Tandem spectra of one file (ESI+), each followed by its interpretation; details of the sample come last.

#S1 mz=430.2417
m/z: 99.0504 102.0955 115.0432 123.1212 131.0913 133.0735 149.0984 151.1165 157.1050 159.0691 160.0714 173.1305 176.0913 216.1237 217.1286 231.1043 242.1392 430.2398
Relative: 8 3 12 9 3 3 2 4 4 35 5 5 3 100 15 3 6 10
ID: Likely COC(=O)CCC(=O)OCCN1C(C)(C)CC(OC(=O)CCC(=O)OC)CC1(C)C (C21H35NO8, [M+H]+). Estimated probability 0.75. RT 3.2 min.
Fragment ions: 115.0432 C8H5N+•; 159.0691 C10H9NO+•; 216.1237 C10H18NO4+; 242.1392 C12H20NO4+
Chance of each structure for C21H35NO8 [M+H]+: 75% COC(=O)CCC(=O)OCCN1C(C)(C)CC(OC(=O)CCC(=O)OC)CC1(C)C; 25% something else

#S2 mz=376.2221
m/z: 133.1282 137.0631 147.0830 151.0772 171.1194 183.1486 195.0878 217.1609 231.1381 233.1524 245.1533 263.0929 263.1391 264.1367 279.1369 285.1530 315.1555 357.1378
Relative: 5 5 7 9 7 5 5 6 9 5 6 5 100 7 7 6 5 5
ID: Tentative composition C20H30N3O4+. Estimated probability 0.58. RT 3.3 min.
Fragment ions: 151.0772 C9H11O2+; 217.1609 C15H21O+; 231.1381 C15H19O2+; 233.1524 C10H21N2O4+; 263.1391 C14H19N2O3+; 264.1367 C13H18N3O3+; 279.1369 C14H19N2O4+
Chance of each structure for C20H29N3O4 [M+H]+: 10% Leu-Pro-Phe, CC(C)CC(N)C(=O)N1CCCC1C(=O)NC(Cc1ccccc1)C(=O)O; 4% CC(C)CC(N)C(=O)N1CCC(C(=O)NC(C(=O)O)c2ccccc2)CC1; 86% something else

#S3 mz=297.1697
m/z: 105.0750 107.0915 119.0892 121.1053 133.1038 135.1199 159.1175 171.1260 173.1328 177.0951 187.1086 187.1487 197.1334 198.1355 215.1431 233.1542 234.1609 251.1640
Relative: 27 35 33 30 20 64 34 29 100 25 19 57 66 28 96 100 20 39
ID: Tentative composition C16H25O5+. Estimated probability 0.64. RT 3.3 min.
Fragment ions: 159.1175 C12H15+; 173.1328 C13H17+; 187.1487 C14H19+; 197.1334 C15H17+; 215.1431 C15H19O+; 233.1542 C15H21O2+; 251.1640 C15H23O3+

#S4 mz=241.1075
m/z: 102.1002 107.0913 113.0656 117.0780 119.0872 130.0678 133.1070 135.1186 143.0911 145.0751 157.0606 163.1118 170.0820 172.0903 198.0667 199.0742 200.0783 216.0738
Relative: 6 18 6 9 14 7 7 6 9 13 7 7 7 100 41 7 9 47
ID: C13H13N4O+; most likely C13H12N4O as [M+H]+. No structure assigned. Estimated probability 0.86. RT 3.3 min.
Fragment ions: 119.0872 C9H11+; 198.0667 C11H8N3O+

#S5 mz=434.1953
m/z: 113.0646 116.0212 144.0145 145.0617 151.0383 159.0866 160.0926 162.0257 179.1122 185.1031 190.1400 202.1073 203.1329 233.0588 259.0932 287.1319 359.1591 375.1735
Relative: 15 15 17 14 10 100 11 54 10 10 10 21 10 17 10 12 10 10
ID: C18H32N3O7S+; most likely C18H31N3O7S as [M+H]+. No structure assigned. Likely class: Carboxylic acids and derivatives. This scan alone may not settle the call. Estimated probability 0.90. RT 3.4 min.
Fragment ions: 144.0145 CH6NO7+; 145.0617 C5H9N2O3+; 162.0257 C8H6N2S+•; 179.1122 C8H19O2S+; 202.1073 C9H16NO4+; 203.1329 C13H17NO+•; 233.0588 C8H13N2O4S+; 259.0932 C10H15N2O6+; 287.1319 C14H23O4S+; 375.1735 C17H29NO6S+•
Chance of each structure for C18H31N3O7S [M+H]+: 18% CCCCCC(=O)CCSCC(NC(=O)CCC(N)C(=O)O)C(=O)NCC(=O)O (in silico); 82% something else

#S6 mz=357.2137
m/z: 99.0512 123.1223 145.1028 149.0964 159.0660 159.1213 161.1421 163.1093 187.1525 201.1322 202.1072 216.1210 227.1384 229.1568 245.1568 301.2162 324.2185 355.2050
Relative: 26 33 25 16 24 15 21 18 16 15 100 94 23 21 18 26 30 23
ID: Fragments with one fitting formula: 145.1028 C11H13+. No confident formula. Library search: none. RT 3.4 min.

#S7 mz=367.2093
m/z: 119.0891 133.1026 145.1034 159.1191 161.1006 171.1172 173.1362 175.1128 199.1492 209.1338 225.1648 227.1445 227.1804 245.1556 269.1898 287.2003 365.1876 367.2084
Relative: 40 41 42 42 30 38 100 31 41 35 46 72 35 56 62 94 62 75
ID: Fragments with one fitting formula: 171.1172 C13H15+, 133.1026 C10H13+. No confident formula. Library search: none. RT 3.5 min.

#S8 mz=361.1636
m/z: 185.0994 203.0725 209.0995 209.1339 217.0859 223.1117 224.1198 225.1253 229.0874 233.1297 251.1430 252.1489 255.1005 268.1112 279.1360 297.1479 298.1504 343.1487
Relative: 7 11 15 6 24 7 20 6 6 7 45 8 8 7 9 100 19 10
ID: The ion is C20H25O6+. This scan alone may not settle the call. RT 3.6 min.

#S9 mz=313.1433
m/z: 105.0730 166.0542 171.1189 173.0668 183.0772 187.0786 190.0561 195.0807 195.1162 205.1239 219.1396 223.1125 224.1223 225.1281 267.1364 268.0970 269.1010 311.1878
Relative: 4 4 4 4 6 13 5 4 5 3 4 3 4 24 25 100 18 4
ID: C19H21O4+; most likely C19H20O4 as [M+H]+. No structure assigned. Much of the strong signal is not assigned to this ion. RT 3.6 min.

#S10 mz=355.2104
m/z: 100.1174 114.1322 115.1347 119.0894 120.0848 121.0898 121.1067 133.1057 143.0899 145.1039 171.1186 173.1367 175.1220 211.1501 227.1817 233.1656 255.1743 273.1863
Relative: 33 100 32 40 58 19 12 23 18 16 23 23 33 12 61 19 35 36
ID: C19H31O6+; most likely C19H30O6 as [M+H]+. No structure assigned. Much of the strong signal is not assigned to this ion. RT 3.6 min.

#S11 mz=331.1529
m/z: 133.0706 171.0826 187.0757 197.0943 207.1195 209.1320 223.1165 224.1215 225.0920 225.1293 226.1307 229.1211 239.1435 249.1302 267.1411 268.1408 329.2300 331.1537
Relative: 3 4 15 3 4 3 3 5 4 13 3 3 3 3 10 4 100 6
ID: Tentative composition C19H23O5+. Much of the strong signal is not assigned to this ion. RT 3.7 min.

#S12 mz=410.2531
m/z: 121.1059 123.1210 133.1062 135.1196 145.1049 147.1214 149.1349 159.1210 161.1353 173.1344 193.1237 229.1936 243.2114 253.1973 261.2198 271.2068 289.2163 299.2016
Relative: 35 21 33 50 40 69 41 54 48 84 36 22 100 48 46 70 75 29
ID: Tentative composition C22H36NO6+. RT 3.7 min.

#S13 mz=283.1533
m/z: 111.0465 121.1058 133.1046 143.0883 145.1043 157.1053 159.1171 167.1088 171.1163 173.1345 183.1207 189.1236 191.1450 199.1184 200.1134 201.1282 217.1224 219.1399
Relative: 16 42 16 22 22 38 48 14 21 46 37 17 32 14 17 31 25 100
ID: C15H23O5+; most likely C15H22O5 as [M+H]+. No structure assigned. Much of the strong signal is not assigned to this ion. RT 3.7 min.

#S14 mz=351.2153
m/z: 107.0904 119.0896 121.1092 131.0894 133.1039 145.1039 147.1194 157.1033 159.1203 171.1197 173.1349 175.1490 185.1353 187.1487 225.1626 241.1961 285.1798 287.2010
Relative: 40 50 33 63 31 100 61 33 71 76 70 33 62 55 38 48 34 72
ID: The ion is C20H31O5+. Much of the strong signal is not assigned to this ion. RT 3.8 min.

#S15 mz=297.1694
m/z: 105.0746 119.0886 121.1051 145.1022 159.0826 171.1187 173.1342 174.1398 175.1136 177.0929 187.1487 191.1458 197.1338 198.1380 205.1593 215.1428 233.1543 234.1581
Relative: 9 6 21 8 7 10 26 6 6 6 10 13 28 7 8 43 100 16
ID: C16H25O5+; most likely C16H24O5 as [M+H]+. No structure assigned. Estimated probability 0.87. RT 3.8 min.
Fragment ions: 145.1022 C11H13+; 171.1187 C13H15+; 173.1342 C13H17+; 175.1136 C12H15O+; 177.0929 C11H13O2+; 187.1487 C14H19+; 197.1338 C15H17+; 205.1593 C14H21O+; 215.1428 C15H19O+; 233.1543 C15H21O2+

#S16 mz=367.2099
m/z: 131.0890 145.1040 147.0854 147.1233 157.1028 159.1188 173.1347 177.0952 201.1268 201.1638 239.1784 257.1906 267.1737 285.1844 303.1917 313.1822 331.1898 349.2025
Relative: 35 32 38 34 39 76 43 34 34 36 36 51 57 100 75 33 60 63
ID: The ion is C20H31O6+. This scan alone may not settle the call. RT 3.9 min.

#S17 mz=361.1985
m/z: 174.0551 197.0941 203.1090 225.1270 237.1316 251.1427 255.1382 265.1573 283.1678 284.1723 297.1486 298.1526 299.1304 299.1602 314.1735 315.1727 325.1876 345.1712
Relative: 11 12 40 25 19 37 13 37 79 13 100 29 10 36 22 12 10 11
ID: Tentative composition C19H30NaO5+. This scan alone may not settle the call. Estimated probability 0.69. RT 3.9 min.
Fragment ions: 197.0941 C12H14NaO+; 203.1090 C13H15O2+; 225.1270 C14H18NaO+; 283.1678 C17H24NaO2+; 345.1712 C18H26NaO5+

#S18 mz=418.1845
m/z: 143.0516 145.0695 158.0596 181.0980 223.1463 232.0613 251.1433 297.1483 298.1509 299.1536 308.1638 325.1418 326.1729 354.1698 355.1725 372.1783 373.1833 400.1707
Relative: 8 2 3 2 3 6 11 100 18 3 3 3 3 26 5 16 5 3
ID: Tentative composition C22H28NO7+. This scan alone may not settle the call. Estimated probability 0.80. RT 3.9 min.
Fragment ions: 232.0613 C12H10NO4+; 251.1433 C18H19O+; 297.1483 C19H21O3+

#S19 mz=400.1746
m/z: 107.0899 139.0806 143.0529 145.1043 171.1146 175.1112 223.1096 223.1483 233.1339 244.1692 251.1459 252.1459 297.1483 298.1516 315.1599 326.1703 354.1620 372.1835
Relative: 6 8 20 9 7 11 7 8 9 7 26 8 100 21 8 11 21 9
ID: Tentative composition C22H26NO6+. Estimated probability 0.83. RT 3.9 min.
Fragment ions: 223.1483 C17H19+; 233.1339 C18H17+; 244.1692 C16H22NO+; 251.1459 C18H19O+; 297.1483 C19H21O3+; 315.1599 C19H23O4+; 372.1835 C21H26NO5+

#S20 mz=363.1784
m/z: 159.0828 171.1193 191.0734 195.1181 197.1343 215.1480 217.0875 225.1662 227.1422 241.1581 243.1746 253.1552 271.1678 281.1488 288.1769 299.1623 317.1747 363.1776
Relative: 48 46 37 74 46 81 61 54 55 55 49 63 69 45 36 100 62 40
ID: The ion is C20H27O6+. This scan alone may not settle the call. RT 3.9 min.

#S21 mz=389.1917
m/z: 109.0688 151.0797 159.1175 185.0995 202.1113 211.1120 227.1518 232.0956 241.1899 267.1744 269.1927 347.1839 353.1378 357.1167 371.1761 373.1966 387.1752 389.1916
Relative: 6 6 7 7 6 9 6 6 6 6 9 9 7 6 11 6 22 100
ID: Losses from the precursor: C2H2O to 347.1839. Fragments with one fitting formula: 159.1175 C12H15+. No confident formula. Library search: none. RT 3.9 min.

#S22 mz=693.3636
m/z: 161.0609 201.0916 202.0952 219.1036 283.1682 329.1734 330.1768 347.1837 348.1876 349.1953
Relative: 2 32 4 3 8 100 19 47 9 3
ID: Tentative composition C40H53O10+. Another ion of the same compound would help confirm this. RT 4.0 min.

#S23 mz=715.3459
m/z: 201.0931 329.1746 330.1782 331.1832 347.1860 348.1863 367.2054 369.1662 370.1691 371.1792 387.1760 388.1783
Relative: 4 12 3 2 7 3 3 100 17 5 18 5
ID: Tentative composition C40H52NaO10+. Estimated probability 0.81. RT 4.0 min.
Fragment ions: 369.1662 C29H21+

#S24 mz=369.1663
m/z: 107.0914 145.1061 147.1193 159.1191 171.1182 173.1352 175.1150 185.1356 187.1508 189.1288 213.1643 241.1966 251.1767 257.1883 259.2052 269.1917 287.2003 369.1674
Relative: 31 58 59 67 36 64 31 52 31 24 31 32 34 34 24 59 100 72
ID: The ion is C20H26NaO5+. This scan alone may not settle the call. Much of the strong signal is not assigned to this ion. RT 4.0 min.

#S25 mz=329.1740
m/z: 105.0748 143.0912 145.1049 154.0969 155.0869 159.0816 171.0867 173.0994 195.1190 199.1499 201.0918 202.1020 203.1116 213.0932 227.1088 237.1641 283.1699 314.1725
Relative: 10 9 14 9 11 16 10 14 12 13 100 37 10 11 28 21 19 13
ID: C20H25O4+; most likely C20H24O4 as [M+H]+. No structure assigned. Estimated probability 0.78. RT 4.0 min.
Fragment ions: 155.0869 C12H11+; 159.0816 C11H11O+; 195.1190 C15H15+; 199.1499 C15H19+; 201.0918 C13H13O2+; 213.0932 C14H13O2+; 227.1088 C15H15O2+; 237.1641 C18H21+; 283.1699 C19H23O2+

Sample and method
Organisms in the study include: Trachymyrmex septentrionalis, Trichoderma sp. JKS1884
Mass spectrometer: maXis
Study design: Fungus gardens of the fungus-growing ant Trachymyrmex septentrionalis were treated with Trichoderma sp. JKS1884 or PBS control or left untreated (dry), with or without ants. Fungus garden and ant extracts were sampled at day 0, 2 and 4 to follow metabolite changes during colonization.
Material: fungus garden
Treatment: untreated (dry)
Time: day 4
Extract: dichloromethane:methanol 2:1
Dataset: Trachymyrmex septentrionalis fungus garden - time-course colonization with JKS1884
